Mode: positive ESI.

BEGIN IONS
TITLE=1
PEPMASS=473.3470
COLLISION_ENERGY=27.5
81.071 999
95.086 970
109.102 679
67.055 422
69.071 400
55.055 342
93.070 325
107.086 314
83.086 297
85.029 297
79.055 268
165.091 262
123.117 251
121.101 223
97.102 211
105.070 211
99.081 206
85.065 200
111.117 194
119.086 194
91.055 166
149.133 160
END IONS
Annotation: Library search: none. Tentative formulas, best first: C26H49O7+ (score 0.83, explains 100%). Top candidate: [M+H]+ of C26H48O7. Under C26H49O7+: assigned ions: 165.091 C10H13O2+, 149.133 C11H17+, 123.117 C9H15+, 121.101 C9H13+, 119.086 C9H11+, 111.117 C8H15+, 109.102 C8H13+, 107.086 C8H11+, 105.070 C8H9+, 99.081 C6H11O+, 97.102 C7H13+, 95.086 C7H11+, 93.070 C7H9+, 91.055 C7H7+, 85.065 C5H9O+, 85.029 C4H5O2+, 83.086 C6H11+, 81.071 C6H9+, 79.055 C6H7+, 69.071 C5H9+, 67.055 C5H7+, 55.055 C4H7+.

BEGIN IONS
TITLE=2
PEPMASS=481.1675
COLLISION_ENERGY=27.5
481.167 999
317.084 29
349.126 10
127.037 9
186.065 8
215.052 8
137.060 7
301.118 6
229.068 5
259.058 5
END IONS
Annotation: [M+Na]+ of C21H30O11; a weak lead is Gein, C=CCc1ccc(OC2OC(COC3OCC(O)C(O)C3O)C(O)C(O)C2O)c(OC)c1 or something close to it.
Assigned peaks: 127.037: C4H8NaO3+; 137.060: C8H9O2+; 186.065: C10H11NaO2+•; 215.052: C7H12NaO6+; 229.068: C8H14NaO6+; 259.058: C12H12NaO5+; 317.084: C11H18NaO9+; 349.126: C16H22NaO7+; 481.167: precursor
Ranked candidates for C21H30O11 [M+Na]+: Gein, C=CCc1ccc(OC2OC(COC3OCC(O)C(O)C3O)C(O)C(O)C2O)c(OC)c1: 0.14; Eugenol O-[a-Arabinofuranosyl-(1->6)-b-glucopyranoside], C=CCc1ccc(OC2OC(COC3OC(CO)C(O)C3O)C(O)C(O)C2O)c(OC)c1: 0.09; 2-Methoxy-4-allylphenyl 6-O-apio-furanosyl-glucopyranoside, C=CCc1ccc(OC2OC(COC3OCC(O)(CO)C3O)C(O)C(O)C2O)c(OC)c1: 0.09; none of these: 0.68

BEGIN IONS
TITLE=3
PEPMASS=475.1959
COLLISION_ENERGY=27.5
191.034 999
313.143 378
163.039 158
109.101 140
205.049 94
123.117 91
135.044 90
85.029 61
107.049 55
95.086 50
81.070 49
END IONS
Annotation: Likely formula C25H30O9 ([M+H]+, ion C25H31O9+).
Assigned peaks: 81.070: C6H9+; 85.029: C4H5O2+; 95.086: C7H11+; 107.049: C7H7O+; 109.101: C8H13+; 123.117: C9H15+; 135.044: C8H7O2+; 163.039: C9H7O3+; 191.034: C10H7O4+; 205.049: C11H9O4+; 313.143: C19H21O4+

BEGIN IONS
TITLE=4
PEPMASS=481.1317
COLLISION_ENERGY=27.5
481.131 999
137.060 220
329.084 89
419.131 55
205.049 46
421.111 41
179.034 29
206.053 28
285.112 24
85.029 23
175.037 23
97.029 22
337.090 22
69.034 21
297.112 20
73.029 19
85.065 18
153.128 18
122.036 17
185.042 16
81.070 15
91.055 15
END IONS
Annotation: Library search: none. Tentative formulas, best first: C20H26NaO12+ (score 0.35, explains 95%). Precursor loses C2H4O2 to 421.111. Small ions: 153.128 C10H17O+, 97.029 C5H5O2+, 91.055 C7H7+, 85.065 C5H9O+, 85.029 C4H5O2+, 81.070 C6H9+, 73.029 C3H5O2+, 69.034 C4H5O+.

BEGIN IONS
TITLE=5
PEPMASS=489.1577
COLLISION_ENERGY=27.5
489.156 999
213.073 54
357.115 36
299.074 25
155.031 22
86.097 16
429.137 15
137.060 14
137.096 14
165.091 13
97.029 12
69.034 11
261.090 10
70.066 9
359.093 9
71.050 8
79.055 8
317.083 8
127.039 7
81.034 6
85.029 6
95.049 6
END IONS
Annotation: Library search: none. Formula: undetermined. Precursor loses C2H4O2 to 429.137, C5H8O4 to 357.115. Small ions: 127.039 C6H7O3+, 97.029 C5H5O2+, 95.049 C6H7O+, 86.097 C5H12N+, 85.029 C4H5O2+, 81.034 C5H5O+, 79.055 C6H7+, 71.050 C4H7O+, 70.066 C4H8N+, 69.034 C4H5O+.

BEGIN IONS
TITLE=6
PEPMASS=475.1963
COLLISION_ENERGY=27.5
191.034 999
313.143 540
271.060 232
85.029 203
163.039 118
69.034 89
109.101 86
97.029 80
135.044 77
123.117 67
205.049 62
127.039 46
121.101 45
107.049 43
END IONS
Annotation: Likely formula C25H30O9 ([M+H]+, ion C25H31O9+).
Assigned peaks: 69.034: C4H5O+; 85.029: C4H5O2+; 97.029: C5H5O2+; 107.049: C7H7O+; 109.101: C8H13+; 121.101: C9H13+; 123.117: C9H15+; 127.039: C6H7O3+; 135.044: C8H7O2+; 163.039: C9H7O3+; 191.034: C10H7O4+; 205.049: C11H9O4+; 271.060: C15H11O5+; 313.143: C19H21O4+

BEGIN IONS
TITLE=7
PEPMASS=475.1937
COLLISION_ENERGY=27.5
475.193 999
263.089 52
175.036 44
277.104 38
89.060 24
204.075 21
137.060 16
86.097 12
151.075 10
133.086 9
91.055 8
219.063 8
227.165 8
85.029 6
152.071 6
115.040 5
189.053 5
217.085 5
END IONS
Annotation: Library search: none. Formula: undetermined. Small ions: 152.071 C8H10NO2+, 115.040 C5H7O3+, 91.055 C7H7+, 89.060 C4H9O2+, 86.097 C5H12N+, 85.029 C4H5O2+.

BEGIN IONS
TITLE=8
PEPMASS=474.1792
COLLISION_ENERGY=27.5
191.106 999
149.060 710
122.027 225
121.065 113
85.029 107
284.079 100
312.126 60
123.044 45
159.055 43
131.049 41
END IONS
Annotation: Likely formula C21H31NO9S ([M+H]+, ion C21H32NO9S+).
Assigned peaks: 85.029: C4H5O2+; 121.065: C8H9O+; 122.027: C3H8NO2S+; 123.044: C7H7O2+; 131.049: C9H7O+; 149.060: C9H9O2+; 191.106: C12H15O2+; 284.079: C9H18NO7S+; 312.126: C15H22NO4S+

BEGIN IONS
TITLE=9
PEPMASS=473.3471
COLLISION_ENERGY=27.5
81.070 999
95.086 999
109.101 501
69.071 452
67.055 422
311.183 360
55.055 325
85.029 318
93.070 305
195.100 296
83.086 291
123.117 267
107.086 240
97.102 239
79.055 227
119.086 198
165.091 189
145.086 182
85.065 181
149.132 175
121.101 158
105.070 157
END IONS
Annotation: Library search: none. Tentative formulas, best first: C26H49O7+ (score 0.79, explains 90%). Top candidate: [M+H]+ of C26H48O7. Under C26H49O7+: fragment formulas: 165.091 C10H13O2+, 149.132 C11H17+, 145.086 C7H13O3+, 123.117 C9H15+, 121.101 C9H13+, 119.086 C9H11+, 109.101 C8H13+, 107.086 C8H11+, 105.070 C8H9+, 97.102 C7H13+, 95.086 C7H11+, 93.070 C7H9+, 85.065 C5H9O+, 85.029 C4H5O2+, 83.086 C6H11+, 81.070 C6H9+, 79.055 C6H7+, 69.071 C5H9+, 67.055 C5H7+, 55.055 C4H7+.

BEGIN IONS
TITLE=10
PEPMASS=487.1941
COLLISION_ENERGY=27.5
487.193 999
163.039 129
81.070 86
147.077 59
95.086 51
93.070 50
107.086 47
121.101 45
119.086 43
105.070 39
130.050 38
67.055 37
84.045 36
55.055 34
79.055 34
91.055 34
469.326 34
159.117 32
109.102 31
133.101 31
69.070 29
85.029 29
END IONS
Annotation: Ion formula probably C24H32NaO9+.
Assigned peaks: 55.055: C4H7+; 67.055: C5H7+; 69.070: C5H9+; 79.055: C6H7+; 81.070: C6H9+; 85.029: C4H5O2+; 91.055: C7H7+; 93.070: C7H9+; 95.086: C7H11+; 105.070: C8H9+; 107.086: C8H11+; 109.102: C8H13+; 119.086: C9H11+; 121.101: C9H13+; 133.101: C10H13+; 159.117: C12H15+; 163.039: C9H7O3+; 487.193: precursor

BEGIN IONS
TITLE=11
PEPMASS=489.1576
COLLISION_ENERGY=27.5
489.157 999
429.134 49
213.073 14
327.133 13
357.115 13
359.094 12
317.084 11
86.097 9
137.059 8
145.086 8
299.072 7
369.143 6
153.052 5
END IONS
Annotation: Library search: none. Formula: undetermined. Precursor loses C5H8O4 to 357.115. Small ions: 145.086 C7H13O3+, 86.097 C5H12N+.

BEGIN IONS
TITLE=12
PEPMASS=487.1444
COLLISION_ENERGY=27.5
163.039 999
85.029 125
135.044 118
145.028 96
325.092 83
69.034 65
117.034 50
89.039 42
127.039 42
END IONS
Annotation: [M+H-H2O]+ of C21H28O14; a weak lead is 6-Caffeoylsucrose, O=C(C=Cc1ccc(O)c(O)c1)OCC1OC(OC2(CO)OC(CO)C(O)C2O)C(O)C(O)C1O or something close to it. Likely class: Cinnamic acids and derivatives.
Assigned peaks: 69.034: C4H5O+; 85.029: C4H5O2+; 89.039: C7H5+; 117.034: C8H5O+; 127.039: C6H7O3+; 135.044: C8H7O2+; 145.028: C9H5O2+; 163.039: C9H7O3+; 325.092: C15H17O8+

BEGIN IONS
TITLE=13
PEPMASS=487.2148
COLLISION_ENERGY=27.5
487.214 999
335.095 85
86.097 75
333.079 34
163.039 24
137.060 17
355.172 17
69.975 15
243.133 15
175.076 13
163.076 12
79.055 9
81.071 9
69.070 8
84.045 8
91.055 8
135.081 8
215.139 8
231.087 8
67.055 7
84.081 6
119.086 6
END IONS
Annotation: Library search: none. Formula: undetermined. Precursor loses C5H8O4 to 355.172. Small ions: 135.081 C9H11O+, 119.086 C9H11+, 91.055 C7H7+, 86.097 C5H12N+, 84.081 C5H10N+, 84.045 C4H6NO+, 81.071 C6H9+, 79.055 C6H7+, 69.070 C5H9+, 67.055 C5H7+.

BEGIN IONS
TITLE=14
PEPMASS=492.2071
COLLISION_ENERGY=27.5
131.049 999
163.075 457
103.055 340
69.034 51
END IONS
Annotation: [M+NH4]+ of C21H30O12; a weak lead is COc1cc(C=CCO)ccc1OC1OC(COC2OCC(O)(CO)C2O)C(O)C(O)C1O or something close to it.
Assigned peaks: 69.034: C4H5O+; 103.055: C8H7+; 131.049: C9H7O+; 163.075: C10H11O2+
Ranked candidates for C21H30O12 [M+NH4]+: COc1cc(C=CCO)ccc1OC1OC(CO)C(O)C(OC2OCC(O)(CO)C2O)C1O: 0.06; COc1cc(C=CCOC2OC(COC3OCC(O)(CO)C3O)C(O)C(O)C2O)ccc1O: 0.04; COc1cc(C=CCO)ccc1OC1OC(COC2OCC(O)(CO)C2O)C(O)C(O)C1O: 0.04; none of these: 0.86

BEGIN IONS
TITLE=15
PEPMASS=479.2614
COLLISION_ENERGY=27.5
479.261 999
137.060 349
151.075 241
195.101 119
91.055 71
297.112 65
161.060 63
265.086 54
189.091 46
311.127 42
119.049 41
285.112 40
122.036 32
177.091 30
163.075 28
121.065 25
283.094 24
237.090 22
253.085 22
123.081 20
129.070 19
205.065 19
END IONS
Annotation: Ion formula probably C22H35N6O6+. This spectrum alone may not be enough to confirm it.
Assigned peaks: 91.055: C7H7+; 119.049: C8H7O+; 121.065: C8H9O+; 123.081: C8H11O+; 129.070: C10H9+; 137.060: C8H9O2+; 151.075: C9H11O2+; 161.060: C10H9O2+; 163.075: C10H11O2+; 177.091: C11H13O2+; 189.091: C12H13O2+; 195.101: C11H15O3+; 205.065: C15H9O+; 285.112: C17H17O4+; 479.261: precursor

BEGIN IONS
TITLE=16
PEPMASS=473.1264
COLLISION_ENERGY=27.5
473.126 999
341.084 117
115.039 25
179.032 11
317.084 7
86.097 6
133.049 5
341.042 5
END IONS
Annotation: Ion formula probably C18H26NaO13+.
Assigned peaks: 115.039: C5H7O3+; 133.049: C5H9O4+; 179.032: C7H8NaO4+; 317.084: C11H18NaO9+; 341.084: C13H18NaO9+; 473.126: precursor
Ranked candidates for C18H26O13 [M+Na]+: COc1cc(O)c(OC2OC(CO)C(O)C(O)C2OC2OCC(O)(CO)C2O)c(O)c1: 0.08; COc1cc(COC2OC(CO)C(O)C(OC3OCC(O)C(O)C3O)C2O)oc(=O)c1 (in silico): 0.05; none of these: 0.87

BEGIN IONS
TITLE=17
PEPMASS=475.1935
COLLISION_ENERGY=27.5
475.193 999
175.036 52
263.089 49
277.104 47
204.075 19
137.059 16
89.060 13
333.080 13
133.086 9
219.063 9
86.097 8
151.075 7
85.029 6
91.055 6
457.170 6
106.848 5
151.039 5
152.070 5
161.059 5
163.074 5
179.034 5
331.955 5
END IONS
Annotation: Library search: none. Formula: undetermined. Small ions: 91.055 C7H7+, 89.060 C4H9O2+, 86.097 C5H12N+, 85.029 C4H5O2+.

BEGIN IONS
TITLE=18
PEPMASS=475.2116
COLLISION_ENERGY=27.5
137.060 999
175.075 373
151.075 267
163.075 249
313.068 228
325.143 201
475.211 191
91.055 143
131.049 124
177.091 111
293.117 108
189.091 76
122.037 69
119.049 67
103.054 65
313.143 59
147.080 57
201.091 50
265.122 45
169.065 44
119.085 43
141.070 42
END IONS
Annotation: Ion formula probably C29H31O6+.
Assigned peaks: 91.055: C7H7+; 103.054: C8H7+; 119.049: C8H7O+; 119.085: C9H11+; 131.049: C9H7O+; 137.060: C8H9O2+; 141.070: C11H9+; 147.080: C10H11O+; 151.075: C9H11O2+; 163.075: C10H11O2+; 169.065: C12H9O+; 175.075: C11H11O2+; 177.091: C11H13O2+; 189.091: C12H13O2+; 201.091: C13H13O2+; 265.122: C18H17O2+; 293.117: C19H17O3+; 313.143: C19H21O4+; 325.143: C20H21O4+; 475.211: precursor

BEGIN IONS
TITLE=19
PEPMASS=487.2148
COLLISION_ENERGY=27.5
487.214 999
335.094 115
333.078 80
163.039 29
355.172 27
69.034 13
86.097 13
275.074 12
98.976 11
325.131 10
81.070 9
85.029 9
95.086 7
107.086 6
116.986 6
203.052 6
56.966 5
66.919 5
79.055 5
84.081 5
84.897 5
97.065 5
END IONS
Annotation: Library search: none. Formula: undetermined. Precursor loses C5H8O4 to 355.172. Small ions: 107.086 C8H11+, 95.086 C7H11+, 86.097 C5H12N+, 85.029 C4H5O2+, 81.070 C6H9+, 69.034 C4H5O+.

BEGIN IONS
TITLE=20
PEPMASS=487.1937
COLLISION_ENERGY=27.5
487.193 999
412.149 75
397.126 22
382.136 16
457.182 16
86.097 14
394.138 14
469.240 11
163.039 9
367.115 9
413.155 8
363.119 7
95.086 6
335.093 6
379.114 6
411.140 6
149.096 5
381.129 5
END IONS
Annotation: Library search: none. Formula: undetermined. Small ions: 95.086 C7H11+, 86.097 C5H12N+.

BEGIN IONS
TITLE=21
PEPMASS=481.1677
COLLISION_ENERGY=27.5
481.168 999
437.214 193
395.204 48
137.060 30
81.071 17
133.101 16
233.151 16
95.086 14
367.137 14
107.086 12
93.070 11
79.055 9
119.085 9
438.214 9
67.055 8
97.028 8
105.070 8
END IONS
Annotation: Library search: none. Formula: undetermined. Small ions: 133.101 C10H13+, 107.086 C8H11+, 95.086 C7H11+, 93.070 C7H9+, 81.071 C6H9+.

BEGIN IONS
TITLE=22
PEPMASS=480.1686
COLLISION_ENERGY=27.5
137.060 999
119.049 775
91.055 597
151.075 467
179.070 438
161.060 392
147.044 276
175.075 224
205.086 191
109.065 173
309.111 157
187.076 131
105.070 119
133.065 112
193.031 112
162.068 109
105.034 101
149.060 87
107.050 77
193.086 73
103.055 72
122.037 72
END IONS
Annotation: Ion formula probably C23H30NO8S+.
Assigned peaks: 91.055: C7H7+; 103.055: C8H7+; 105.034: C7H5O+; 105.070: C8H9+; 107.050: C7H7O+; 109.065: C7H9O+; 119.049: C8H7O+; 133.065: C9H9O+; 137.060: C8H9O2+; 147.044: C9H7O2+; 149.060: C9H9O2+; 151.075: C9H11O2+; 161.060: C10H9O2+; 162.068: C10H10O2+•; 175.075: C11H11O2+; 179.070: C10H11O3+; 187.076: C12H11O2+; 193.031: C10H9O2S+; 193.086: C11H13O3+; 205.086: C12H13O3+; 309.111: C19H17O4+

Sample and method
Source given for the study: Clematis chinensis
Acquired on: Q Exactive
Study: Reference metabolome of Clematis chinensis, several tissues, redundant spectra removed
